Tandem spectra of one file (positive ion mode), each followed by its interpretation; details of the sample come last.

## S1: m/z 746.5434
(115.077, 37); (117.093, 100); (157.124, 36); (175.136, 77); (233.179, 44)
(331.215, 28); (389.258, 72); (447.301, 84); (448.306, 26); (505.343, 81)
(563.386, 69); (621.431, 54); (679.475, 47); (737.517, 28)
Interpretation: Ranked ion formulas (unconfirmed): C40H76NO11+, score 0.15. It comes off at 9.4 min.

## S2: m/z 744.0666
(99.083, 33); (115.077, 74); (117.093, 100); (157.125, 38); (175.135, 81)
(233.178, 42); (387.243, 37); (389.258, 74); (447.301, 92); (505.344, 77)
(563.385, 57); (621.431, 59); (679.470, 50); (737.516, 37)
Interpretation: Fragments with one fitting formula: 157.125 C9H17O2+, 99.083 C6H11O+. It comes off at 9.5 min.

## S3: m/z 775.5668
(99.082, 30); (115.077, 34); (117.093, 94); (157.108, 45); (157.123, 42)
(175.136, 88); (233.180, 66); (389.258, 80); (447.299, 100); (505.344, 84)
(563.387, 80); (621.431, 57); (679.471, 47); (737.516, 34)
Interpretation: Not annotated. It comes off at 9.6 min.

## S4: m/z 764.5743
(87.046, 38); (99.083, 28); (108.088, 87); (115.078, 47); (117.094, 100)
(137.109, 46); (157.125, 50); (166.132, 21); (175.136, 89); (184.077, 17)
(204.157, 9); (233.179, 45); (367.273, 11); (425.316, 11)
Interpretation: Fragments with one fitting formula: 157.125 C9H17O2+, 137.109 C8H13N2+, 117.094 C6H13O2+, 115.078 C6H11O2+, 99.083 C6H11O+, 87.046 C4H7O2+. It comes off at 9.6 min.

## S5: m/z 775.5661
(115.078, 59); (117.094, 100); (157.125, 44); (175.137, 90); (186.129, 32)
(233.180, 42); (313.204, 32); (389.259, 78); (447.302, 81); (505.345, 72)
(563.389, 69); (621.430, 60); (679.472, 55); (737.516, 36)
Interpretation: Fragments with one fitting formula: 115.078 C6H11O2+. It comes off at 9.7 min.

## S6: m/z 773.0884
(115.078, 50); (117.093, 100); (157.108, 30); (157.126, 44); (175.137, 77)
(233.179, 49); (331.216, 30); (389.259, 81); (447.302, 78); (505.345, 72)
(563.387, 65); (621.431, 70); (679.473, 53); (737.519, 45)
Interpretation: Fragments with one fitting formula: 117.093 C6H13O2+. It comes off at 9.7 min.

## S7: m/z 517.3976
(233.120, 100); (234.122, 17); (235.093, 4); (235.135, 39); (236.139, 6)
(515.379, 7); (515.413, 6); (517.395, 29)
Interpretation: Ranked ion formulas (unconfirmed): C26H53N4O6+, score 0.08. It comes off at 9.8 min.

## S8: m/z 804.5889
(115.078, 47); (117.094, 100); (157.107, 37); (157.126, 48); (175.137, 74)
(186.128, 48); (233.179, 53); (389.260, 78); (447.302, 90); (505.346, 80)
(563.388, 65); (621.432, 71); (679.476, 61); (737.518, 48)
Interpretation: Fragments with one fitting formula: 117.094 C6H13O2+, 115.078 C6H11O2+. It comes off at 9.8 min.

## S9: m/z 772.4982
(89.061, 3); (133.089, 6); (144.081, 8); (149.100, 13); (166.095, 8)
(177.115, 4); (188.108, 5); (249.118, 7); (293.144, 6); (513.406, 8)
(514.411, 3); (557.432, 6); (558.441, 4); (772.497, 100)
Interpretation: Fragments with one fitting formula: 89.061 C4H9O2+. Possible markers: 89.061 (polyethylene glycol unit). It comes off at 10.0 min.

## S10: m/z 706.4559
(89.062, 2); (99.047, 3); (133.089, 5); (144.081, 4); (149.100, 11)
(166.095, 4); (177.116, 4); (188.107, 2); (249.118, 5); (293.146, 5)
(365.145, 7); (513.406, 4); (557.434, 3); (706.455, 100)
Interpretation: Fragments with one fitting formula: 99.047 C5H7O2+, 89.062 C4H9O2+. Possible markers: 89.062 (polyethylene glycol unit). It comes off at 10.0 min.

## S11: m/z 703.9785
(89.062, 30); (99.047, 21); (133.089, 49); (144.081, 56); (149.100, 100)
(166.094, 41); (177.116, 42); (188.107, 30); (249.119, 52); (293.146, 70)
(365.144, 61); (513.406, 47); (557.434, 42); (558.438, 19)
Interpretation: Ranked ion formulas (unconfirmed): C19H22BrF2KN3O16+, score 0.50. It comes off at 10.0 min.

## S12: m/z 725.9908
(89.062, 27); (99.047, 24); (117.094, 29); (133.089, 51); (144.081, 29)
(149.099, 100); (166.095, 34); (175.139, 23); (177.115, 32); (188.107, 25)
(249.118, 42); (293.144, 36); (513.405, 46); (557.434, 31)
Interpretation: Fragments with one fitting formula: 89.062 C4H9O2+. Possible markers: 89.062 (polyethylene glycol unit). It comes off at 10.0 min.

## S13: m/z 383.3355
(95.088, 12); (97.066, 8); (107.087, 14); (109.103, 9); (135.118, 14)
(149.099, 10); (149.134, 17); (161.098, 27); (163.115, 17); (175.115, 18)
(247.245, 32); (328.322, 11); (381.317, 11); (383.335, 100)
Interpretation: Best ion formula, uncertain: C27H43O+. This scan alone may not settle the call. Estimated probability 0.83. It comes off at 10.1 min.
Peak assignments: m/z 383.335 C27H43O+ precursor | m/z 247.245 C18H31+ | m/z 163.115 C11H15O+ | m/z 161.098 C11H13O+ | m/z 149.134 C11H17+ | m/z 135.118 C10H15+ | m/z 109.103 C8H13+ | m/z 107.087 C8H11+ | m/z 97.066 C6H9O+ | m/z 95.088 C7H11+
Candidates, with the chance of each: alfacalcidol, C=C1C(=CC=C2CCCC3(C)C2CCC3C(C)CCCC(C)C)CC(O)CC1O as [M+H-H2O]+: 0.07 | CC(C)=CCCC(C)=C1CCC2C3CC=C4CC(O)CCC4(C)C3CCC12C as [M+H]+: 0.06 | cholest-5-ene-3beta,7alpha,26-triol, CC(CO)CCCC(C)C1CCC2C3C(O)C=C4CC(O)CCC4(C)C3CCC12C as [M+H-2H2O]+: 0.06 | 7alpha,25-dihydroxycholesterol, CC(CCCC(C)(C)O)C1CCC2C3C(O)C=C4CC(O)CCC4(C)C3CCC12C as [M+H-2H2O]+: 0.06 | 4beta,7alpha-dihydroxycholesterol, CC(C)CCCC(C)C1CCC2C3C(O)C=C4C(O)C(O)CCC4(C)C3CCC12C as [M+H-2H2O]+: 0.06 | other: 0.69

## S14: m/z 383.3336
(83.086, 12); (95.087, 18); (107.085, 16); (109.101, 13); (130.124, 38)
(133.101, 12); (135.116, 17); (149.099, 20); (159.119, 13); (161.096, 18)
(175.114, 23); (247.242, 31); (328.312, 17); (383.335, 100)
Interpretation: Best ion formula, uncertain: C27H43O+. Estimated probability 0.66. It comes off at 10.1 min.
Peak assignments: m/z 383.335 C27H43O+ precursor | m/z 247.242 C18H31+ | m/z 175.114 C12H15O+ | m/z 161.096 C11H13O+ | m/z 159.119 C12H15+ | m/z 149.099 C10H13O+ | m/z 133.101 C10H13+ | m/z 109.101 C8H13+ | m/z 107.085 C8H11+ | m/z 95.087 C7H11+ | m/z 83.086 C6H11+
Candidates, with the chance of each: Cholest-4,6-Dien-3-One, CC(C)CCCC(C)C1CCC2C3C=CC4=CC(=O)CCC4(C)C3CCC12C as [M+H]+: 0.10 | CC(C)CCCC(C)C1CCC2C3=CC=C4CC(=O)CCC4(C)C3CCC21C as [M+H]+: 0.08 | 1,25-Dihydroxycholesterol, CC(CCCC(C)(C)O)C1CCC2C3CC=C4CC(O)CC(O)C4(C)C3CCC12C as [M+H-2H2O]+: 0.04 | CC(C)CCCC(C)C1CCC2C3C=CC4=CC(O)=CCC4(C)C3CCC12C as [M+H]+: 0.03 | other: 0.75

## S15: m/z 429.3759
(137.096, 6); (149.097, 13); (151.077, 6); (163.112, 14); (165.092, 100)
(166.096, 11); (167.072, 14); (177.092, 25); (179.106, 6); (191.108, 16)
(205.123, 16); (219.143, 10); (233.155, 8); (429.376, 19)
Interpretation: Composition C29H49O2+; not identified further. Likely class: Prenol lipids. This scan alone may not settle the call. Estimated probability 0.93. It comes off at 10.2 min.
Peak assignments: m/z 429.376 C29H49O2+ precursor | m/z 233.155 C15H21O2+ | m/z 205.123 C13H17O2+ | m/z 191.108 C12H15O2+ | m/z 179.106 C11H15O2+ | m/z 177.092 C11H13O2+ | m/z 165.092 C10H13O2+ | m/z 163.112 C11H15O+ | m/z 151.077 C9H11O2+ | m/z 149.097 C10H13O+ | m/z 137.096 C9H13O+
Candidates for C29H48O2 [M+H]+, with the chance of each: C=C(C)CCCC(C)CCCC(C)CCCC1(C)CCc2c(C)c(O)c(C)c(C)c2O1: 0.30 | C=C(C)C(CCC(C)CCCC(C)C)CCC1(C)CCc2c(C)c(O)c(C)c(C)c2O1: 0.03 | other: 0.67

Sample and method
Organism: Homo sapiens
MS platform: maXis
Preparation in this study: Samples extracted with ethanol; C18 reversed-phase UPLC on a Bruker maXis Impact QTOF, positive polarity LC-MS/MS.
Study design: Untargeted metabolomics of late preterm infants sampled at three body sites: skin, oral cavity and stool. The design compares the metabolite profiles of the body sites, with solvent and swab blanks and standard mixes as controls.
Material: feces
Clinical group: healthy late preterm infant
Method: C18 RP-UPLC maXis Impact positive mode
Tags: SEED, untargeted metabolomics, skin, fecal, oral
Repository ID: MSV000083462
